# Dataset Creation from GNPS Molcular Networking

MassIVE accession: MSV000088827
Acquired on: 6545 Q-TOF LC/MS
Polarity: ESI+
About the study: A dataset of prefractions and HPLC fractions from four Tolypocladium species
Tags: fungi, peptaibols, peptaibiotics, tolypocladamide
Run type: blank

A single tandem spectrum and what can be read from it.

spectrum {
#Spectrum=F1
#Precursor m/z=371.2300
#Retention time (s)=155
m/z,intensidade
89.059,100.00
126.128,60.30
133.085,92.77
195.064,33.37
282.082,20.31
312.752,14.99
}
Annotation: Small ions: 126.128 C8H16N+, 89.059 C4H9O2+. Commonly read as 89.059 (polyethylene glycol unit), though other structures fit. No formula scored well. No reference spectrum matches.
